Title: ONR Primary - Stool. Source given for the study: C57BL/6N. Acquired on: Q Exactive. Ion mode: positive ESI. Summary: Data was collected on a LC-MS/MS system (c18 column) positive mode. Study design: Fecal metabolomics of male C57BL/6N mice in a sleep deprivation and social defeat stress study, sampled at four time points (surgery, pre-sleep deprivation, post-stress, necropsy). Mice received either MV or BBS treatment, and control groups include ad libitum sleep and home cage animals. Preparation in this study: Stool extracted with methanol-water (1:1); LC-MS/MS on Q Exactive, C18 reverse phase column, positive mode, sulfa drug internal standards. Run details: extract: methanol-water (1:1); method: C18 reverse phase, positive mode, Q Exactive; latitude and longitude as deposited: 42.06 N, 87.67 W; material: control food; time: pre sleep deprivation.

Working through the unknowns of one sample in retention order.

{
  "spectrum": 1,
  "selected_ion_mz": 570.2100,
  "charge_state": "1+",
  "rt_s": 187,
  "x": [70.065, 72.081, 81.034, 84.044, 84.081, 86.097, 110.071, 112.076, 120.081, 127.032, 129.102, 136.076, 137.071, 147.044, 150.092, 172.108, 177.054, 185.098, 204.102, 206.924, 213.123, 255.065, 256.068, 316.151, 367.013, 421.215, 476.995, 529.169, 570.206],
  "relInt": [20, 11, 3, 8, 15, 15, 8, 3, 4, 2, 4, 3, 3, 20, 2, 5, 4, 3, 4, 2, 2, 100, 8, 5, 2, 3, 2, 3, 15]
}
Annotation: Small ions: 110.071 C5H8N3+, 86.097 C5H12N+, 84.081 C5H10N+, 84.044 C4H6NO+, 72.081 C4H10N+, 70.065 C4H8N+.

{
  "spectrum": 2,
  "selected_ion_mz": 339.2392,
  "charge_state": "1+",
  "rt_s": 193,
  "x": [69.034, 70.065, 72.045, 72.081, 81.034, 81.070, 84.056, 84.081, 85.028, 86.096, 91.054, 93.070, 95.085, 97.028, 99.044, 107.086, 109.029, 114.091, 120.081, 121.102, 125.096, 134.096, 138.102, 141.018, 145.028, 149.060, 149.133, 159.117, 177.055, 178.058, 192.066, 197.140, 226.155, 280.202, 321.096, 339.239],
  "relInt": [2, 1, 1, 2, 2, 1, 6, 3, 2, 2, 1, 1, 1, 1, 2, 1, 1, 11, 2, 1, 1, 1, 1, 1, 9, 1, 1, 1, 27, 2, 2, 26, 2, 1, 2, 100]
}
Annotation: Small ions: 120.081 C8H10N+, 114.091 C6H12NO+, 109.029 C6H5O2+, 99.044 C5H7O2+, 86.096 C5H12N+, 85.028 C4H5O2+, 84.081 C5H10N+, 81.034 C5H5O+, 72.081 C4H10N+, 69.034 C4H5O+.

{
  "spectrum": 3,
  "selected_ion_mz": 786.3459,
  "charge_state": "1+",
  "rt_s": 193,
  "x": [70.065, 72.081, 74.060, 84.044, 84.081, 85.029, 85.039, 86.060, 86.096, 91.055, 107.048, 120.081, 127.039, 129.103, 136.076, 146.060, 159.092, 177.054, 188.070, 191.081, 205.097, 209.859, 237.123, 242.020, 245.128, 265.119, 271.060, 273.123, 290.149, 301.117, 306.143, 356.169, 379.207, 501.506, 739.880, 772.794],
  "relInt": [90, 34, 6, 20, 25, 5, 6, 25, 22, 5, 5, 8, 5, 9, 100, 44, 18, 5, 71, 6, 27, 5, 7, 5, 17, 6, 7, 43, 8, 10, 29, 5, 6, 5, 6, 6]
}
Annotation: Small ions: 159.092 C10H11N2+, 136.076 C8H10NO+, 129.103 C6H13N2O+, 127.039 C6H7O3+, 120.081 C8H10N+, 86.096 C5H12N+, 86.060 C4H8NO+, 85.039 C3H5N2O+, 84.081 C5H10N+, 84.044 C4H6NO+, 74.060 C3H8NO+, 72.081 C4H10N+, 70.065 C4H8N+.

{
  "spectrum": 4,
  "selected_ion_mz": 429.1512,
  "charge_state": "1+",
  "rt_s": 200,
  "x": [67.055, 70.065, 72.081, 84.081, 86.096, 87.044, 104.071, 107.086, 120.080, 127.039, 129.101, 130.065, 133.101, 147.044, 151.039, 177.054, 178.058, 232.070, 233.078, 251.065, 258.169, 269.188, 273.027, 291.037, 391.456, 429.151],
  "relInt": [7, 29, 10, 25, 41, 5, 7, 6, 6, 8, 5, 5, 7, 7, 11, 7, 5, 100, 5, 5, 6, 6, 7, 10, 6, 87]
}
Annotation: Small ions: 133.101 C10H13+, 120.080 C8H10N+, 107.086 C8H11+, 104.071 C4H10NO2+, 86.096 C5H12N+, 84.081 C5H10N+, 72.081 C4H10N+, 70.065 C4H8N+, 67.055 C5H7+.

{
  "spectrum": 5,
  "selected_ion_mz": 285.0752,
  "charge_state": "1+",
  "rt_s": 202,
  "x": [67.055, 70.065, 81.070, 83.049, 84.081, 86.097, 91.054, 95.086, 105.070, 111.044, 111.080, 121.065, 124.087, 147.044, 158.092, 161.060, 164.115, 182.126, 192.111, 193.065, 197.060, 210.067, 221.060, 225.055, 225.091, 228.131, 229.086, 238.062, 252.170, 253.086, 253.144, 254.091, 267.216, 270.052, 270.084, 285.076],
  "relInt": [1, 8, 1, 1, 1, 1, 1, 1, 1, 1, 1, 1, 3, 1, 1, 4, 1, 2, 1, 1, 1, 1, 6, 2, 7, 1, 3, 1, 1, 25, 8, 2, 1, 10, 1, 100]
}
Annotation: Neutral losses: CH2O2 + H2O to 221.060. Small ions: 158.092 C6H12N3O2+, 111.044 C6H7O2+, 70.065 C4H8N+.

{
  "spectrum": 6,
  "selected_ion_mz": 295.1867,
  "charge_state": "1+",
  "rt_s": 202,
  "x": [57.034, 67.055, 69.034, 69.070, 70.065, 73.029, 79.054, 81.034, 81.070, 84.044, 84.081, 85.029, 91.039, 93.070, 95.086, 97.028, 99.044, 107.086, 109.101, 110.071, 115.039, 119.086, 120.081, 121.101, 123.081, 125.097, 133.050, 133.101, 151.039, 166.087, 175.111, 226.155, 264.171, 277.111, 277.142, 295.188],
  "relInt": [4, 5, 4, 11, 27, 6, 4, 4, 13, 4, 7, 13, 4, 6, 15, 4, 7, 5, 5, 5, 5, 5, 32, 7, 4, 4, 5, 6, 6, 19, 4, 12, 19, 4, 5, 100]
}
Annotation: Small ions: 115.039 C5H7O3+, 110.071 C5H8N3+, 109.101 C8H13+, 99.044 C5H7O2+, 95.086 C7H11+, 93.070 C7H9+, 91.039 C3H7O3+, 85.029 C4H5O2+, 84.081 C5H10N+, 84.044 C4H6NO+, 81.070 C6H9+, 81.034 C5H5O+, 79.054 C6H7+, 73.029 C3H5O2+, 70.065 C4H8N+, 69.070 C5H9+, 69.034 C4H5O+, 67.055 C5H7+, 57.034 C3H5O+.

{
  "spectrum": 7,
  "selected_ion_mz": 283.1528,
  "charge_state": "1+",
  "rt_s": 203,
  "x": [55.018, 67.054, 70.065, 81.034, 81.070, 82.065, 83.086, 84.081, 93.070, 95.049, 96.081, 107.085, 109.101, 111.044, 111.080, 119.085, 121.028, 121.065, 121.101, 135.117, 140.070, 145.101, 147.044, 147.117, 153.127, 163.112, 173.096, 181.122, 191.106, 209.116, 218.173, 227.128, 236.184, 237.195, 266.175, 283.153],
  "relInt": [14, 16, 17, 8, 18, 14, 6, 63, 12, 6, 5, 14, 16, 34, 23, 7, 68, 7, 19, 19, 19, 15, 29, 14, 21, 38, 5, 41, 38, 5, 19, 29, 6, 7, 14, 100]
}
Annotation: Neutral losses: C6H10O5 to 121.101. Small ions: 163.112 C11H15O+, 153.127 C10H17O+, 147.117 C11H15+, 145.101 C11H13+, 135.117 C10H15+, 121.101 C9H13+, 121.065 C8H9O+, 119.085 C9H11+, 111.080 C7H11O+, 111.044 C6H7O2+, 109.101 C8H13+, 107.085 C8H11+, 96.081 C6H10N+, 93.070 C7H9+, 84.081 C5H10N+, 83.086 C6H11+, 82.065 C5H8N+, 81.070 C6H9+, 81.034 C5H5O+, 70.065 C4H8N+, 67.054 C5H7+, 55.018 C3H3O+.

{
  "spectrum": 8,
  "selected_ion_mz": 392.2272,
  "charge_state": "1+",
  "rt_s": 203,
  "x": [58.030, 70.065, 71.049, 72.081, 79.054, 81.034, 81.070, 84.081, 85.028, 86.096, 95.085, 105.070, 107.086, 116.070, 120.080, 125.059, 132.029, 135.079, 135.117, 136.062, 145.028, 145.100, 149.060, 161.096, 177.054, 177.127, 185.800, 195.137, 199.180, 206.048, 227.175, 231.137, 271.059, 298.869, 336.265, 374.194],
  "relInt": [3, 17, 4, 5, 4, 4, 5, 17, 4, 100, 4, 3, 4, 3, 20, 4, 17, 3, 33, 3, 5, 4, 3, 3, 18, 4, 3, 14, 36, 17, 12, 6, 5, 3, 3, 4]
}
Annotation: Small ions: 135.117 C10H15+, 120.080 C8H10N+, 86.096 C5H12N+, 84.081 C5H10N+, 70.065 C4H8N+.

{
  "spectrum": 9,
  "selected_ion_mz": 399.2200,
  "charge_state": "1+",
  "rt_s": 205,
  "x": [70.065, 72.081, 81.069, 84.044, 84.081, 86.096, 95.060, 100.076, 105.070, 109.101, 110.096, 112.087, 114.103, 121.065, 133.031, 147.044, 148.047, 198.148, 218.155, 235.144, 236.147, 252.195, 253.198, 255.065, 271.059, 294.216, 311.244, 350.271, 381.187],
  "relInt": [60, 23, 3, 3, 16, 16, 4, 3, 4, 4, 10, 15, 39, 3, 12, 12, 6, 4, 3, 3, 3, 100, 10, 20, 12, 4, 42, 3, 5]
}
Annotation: Small ions: 114.103 C5H12N3+, 112.087 C5H10N3+, 110.096 C7H12N+, 86.096 C5H12N+, 84.081 C5H10N+, 72.081 C4H10N+, 70.065 C4H8N+.

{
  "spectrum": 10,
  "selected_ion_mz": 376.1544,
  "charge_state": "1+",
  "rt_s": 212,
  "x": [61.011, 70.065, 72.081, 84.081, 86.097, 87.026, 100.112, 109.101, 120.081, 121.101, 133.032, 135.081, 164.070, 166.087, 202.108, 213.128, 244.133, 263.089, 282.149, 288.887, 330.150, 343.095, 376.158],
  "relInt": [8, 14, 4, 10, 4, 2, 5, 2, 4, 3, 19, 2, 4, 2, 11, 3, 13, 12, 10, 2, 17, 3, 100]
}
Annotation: Ranked ion formulas (unconfirmed): C18H27NNaO4S+ (score 0.11, explains 87%). Neutral losses: CH2O2 to 330.150. Small ions: 135.081 C9H11O+, 121.101 C9H13+, 120.081 C8H10N+, 109.101 C8H13+, 100.112 C6H14N+, 86.097 C5H12N+, 84.081 C5H10N+, 72.081 C4H10N+, 70.065 C4H8N+.

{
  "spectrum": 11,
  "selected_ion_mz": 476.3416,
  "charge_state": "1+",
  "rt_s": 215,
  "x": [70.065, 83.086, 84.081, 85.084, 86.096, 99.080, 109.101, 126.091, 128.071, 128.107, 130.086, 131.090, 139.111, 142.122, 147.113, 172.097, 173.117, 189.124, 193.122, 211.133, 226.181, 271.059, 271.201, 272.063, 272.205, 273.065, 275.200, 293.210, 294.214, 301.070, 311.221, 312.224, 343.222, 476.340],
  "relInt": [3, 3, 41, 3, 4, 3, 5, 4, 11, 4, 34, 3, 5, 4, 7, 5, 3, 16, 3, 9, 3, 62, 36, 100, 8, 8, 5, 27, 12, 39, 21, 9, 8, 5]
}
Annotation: Small ions: 147.113 C6H15N2O2+, 130.086 C6H12NO2+, 128.071 C6H10NO2+, 84.081 C5H10N+.

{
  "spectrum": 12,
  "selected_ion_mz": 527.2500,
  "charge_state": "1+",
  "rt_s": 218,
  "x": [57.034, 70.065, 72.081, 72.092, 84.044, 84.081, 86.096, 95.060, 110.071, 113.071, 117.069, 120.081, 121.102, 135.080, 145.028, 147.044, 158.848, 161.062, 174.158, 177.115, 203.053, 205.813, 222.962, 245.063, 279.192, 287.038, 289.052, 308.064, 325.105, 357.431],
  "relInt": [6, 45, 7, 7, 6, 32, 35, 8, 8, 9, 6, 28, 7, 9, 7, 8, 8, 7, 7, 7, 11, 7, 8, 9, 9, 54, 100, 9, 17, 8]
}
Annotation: Small ions: 121.102 C9H13+, 120.081 C8H10N+, 113.071 C5H9N2O+, 110.071 C5H8N3+, 95.060 C5H7N2+, 86.096 C5H12N+, 84.081 C5H10N+, 84.044 C4H6NO+, 72.081 C4H10N+, 70.065 C4H8N+, 57.034 C3H5O+.

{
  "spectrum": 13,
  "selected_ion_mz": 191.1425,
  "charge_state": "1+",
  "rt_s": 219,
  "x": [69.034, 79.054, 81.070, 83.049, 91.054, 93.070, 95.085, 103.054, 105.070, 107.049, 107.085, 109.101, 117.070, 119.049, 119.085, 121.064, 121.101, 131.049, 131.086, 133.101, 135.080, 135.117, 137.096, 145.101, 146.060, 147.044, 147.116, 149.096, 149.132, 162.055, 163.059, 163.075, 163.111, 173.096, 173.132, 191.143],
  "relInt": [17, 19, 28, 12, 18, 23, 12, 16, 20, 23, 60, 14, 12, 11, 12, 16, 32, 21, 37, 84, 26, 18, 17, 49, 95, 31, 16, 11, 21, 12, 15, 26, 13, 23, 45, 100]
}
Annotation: Composition C13H19O+; not identified further. (p = 1.00).
Peak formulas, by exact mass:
  191.143 = C13H19O+ (precursor)
  173.132 = C13H17+ (H2O lost)
  163.111 = C11H15O+ (C2H4 lost)
  149.132 = C11H17+ (C2H2O lost)
  149.096 = C10H13O+ (C3H6 lost)
  147.116 = C11H15+ (C2H4O lost)
  145.101 = C11H13+ (C2H6O lost)
  137.096 = C9H13O+ (C4H6 lost)
  135.117 = C10H15+ (C3H4O lost)
  135.080 = C9H11O+ (C4H8 lost)
  133.101 = C10H13+ (C3H6O lost)
  131.086 = C10H11+ (C3H8O lost)
  121.101 = C9H13+ (C4H6O lost)
  121.064 = C8H9O+ (C5H10 lost)
  119.085 = C9H11+ (C4H8O lost)
  119.049 = C8H7O+ (C5H12 lost)
  117.070 = C9H9+ (C4H10O lost)
  109.101 = C8H13+ (C5H6O lost)
  107.085 = C8H11+ (C5H8O lost)
  107.049 = C7H7O+ (C6H12 lost)
  105.070 = C8H9+ (C5H10O lost)
  103.054 = C8H7+ (C5H12O lost)
  95.085 = C7H11+ (C6H8O lost)
  93.070 = C7H9+ (C6H10O lost)
  91.054 = C7H7+ (C6H12O lost)
  83.049 = C5H7O+ (C8H12 lost)
  81.070 = C6H9+ (C7H10O lost)
  79.054 = C6H7+ (C7H12O lost)
  69.034 = C4H5O+ (C9H14 lost)

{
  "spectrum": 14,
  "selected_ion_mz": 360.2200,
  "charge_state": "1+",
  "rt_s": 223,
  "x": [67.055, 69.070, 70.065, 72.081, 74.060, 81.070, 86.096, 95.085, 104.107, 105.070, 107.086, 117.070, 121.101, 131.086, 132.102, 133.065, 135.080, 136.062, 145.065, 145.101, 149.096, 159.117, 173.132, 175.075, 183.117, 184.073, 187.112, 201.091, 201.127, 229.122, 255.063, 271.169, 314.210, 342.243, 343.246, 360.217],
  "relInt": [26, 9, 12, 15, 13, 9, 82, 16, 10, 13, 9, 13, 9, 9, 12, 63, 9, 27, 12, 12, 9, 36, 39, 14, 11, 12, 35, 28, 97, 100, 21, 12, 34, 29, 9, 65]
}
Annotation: Small ions: 173.132 C13H17+, 159.117 C12H15+, 149.096 C10H13O+, 145.101 C11H13+, 132.102 C6H14NO2+, 131.086 C10H11+, 121.101 C9H13+, 117.070 C9H9+, 107.086 C8H11+, 105.070 C8H9+, 104.107 C5H14NO+, 95.085 C7H11+, 86.096 C5H12N+, 81.070 C6H9+, 74.060 C3H8NO+, 72.081 C4H10N+, 70.065 C4H8N+, 69.070 C5H9+, 67.055 C5H7+.

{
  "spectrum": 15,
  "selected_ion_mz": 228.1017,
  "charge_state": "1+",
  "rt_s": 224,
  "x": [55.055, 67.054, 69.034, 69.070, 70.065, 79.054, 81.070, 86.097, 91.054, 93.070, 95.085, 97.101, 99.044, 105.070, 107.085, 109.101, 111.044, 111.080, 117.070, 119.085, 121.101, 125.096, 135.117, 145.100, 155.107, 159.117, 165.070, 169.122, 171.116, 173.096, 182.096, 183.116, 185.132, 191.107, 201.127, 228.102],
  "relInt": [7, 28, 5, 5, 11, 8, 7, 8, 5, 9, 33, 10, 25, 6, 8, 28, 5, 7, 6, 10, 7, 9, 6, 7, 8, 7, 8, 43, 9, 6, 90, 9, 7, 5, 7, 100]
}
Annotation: Best ion formula, uncertain: C14H14NO2+. (p = 0.84).
Peak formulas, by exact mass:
  228.102 = C14H14NO2+ (precursor)
  182.096 = C13H12N+ (CH2O2 lost)
  173.096 = C12H13O+ (C2HNO lost)
  165.070 = C13H9+ (CH5NO2 lost)
  145.100 = C11H13+ (C3HNO2 lost)
  119.085 = C9H11+ (C5H3NO2 lost)
  117.070 = C9H9+ (C5H5NO2 lost)
  111.044 = C6H7O2+ (C8H7N lost)
  107.085 = C8H11+ (C6H3NO2 lost)
  105.070 = C8H9+ (C6H5NO2 lost)
  99.044 = C5H7O2+ (C9H7N lost)
  93.070 = C7H9+ (C7H5NO2 lost)
  91.054 = C7H7+ (C7H7NO2 lost)
  81.070 = C6H9+ (C8H5NO2 lost)
  79.054 = C6H7+ (C8H7NO2 lost)
  70.065 = C4H8N+ (C10H6O2 lost)
  69.070 = C5H9+ (C9H5NO2 lost)
  69.034 = C4H5O+ (C10H9NO lost)
  67.054 = C5H7+ (C9H7NO2 lost)
  55.055 = C4H7+ (C10H7NO2 lost)
